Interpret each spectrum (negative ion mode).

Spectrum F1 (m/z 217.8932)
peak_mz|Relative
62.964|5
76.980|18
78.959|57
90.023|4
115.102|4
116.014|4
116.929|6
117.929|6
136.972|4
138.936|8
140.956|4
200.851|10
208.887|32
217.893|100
Reads as inorganic or metal-containing ion. Confidence 0.80. Retention time: 693 s. CE 40.

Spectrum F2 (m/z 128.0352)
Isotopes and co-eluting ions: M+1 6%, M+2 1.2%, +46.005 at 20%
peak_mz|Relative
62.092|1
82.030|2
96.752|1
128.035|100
The ion is C5H6NO3-. This scan alone may not settle the call. Retention time: 693 s. CE 40.

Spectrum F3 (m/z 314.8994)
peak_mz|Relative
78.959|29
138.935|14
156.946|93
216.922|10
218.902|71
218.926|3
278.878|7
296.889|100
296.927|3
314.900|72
Reads as inorganic or metal-containing ion. Confidence 0.80. Retention time: 693 s. CE 40.

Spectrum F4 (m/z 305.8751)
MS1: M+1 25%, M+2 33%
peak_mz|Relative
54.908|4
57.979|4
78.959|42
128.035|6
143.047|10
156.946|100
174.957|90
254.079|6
Reads as inorganic or metal-containing ion. Confidence 0.80. Retention time: 693 s. CE 40.

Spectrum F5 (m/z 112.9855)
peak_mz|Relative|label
57.034|3|
68.996|100|CF3- loss of CO2
69.034|3|
85.030|9|
112.986|4|precursor
Tentatively Trifluoroacetic acid, O=C(O)C(F)(F)F or a related isomer (C2HF3O2, [M-H]-). Confidence 0.52. Retention time: 693 s. CE 40.
Ranked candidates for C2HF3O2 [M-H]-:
- Trifluoroacetic acid, O=C(O)C(F)(F)F: 49%
- something else: 51%

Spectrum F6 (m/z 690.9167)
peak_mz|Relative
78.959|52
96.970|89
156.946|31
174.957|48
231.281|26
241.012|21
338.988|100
Reads as inorganic or metal-containing ion. Confidence 0.80. Retention time: 694 s. CE 40.

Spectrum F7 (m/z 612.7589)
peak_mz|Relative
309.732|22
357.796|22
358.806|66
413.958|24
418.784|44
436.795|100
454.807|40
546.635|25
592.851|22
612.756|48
Reads as inorganic or metal-containing ion. Confidence 0.80. Retention time: 695 s. CE 40.

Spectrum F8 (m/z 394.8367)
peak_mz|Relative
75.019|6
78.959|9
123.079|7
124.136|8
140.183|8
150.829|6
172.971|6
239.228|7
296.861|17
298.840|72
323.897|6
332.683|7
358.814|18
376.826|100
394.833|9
Reads as inorganic or metal-containing ion. Confidence 0.80. Retention time: 696 s. CE 40.

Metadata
MS platform: Thermo Q Exactive HF-X Orbitrap
Sample metadata: run type: pooled QC; method: data-dependent MS/MS, negative mode; chromatography: HILIC; SeQuant ZIC- pHILIC (150 x 2.1mm,5um); material: Brain
Title: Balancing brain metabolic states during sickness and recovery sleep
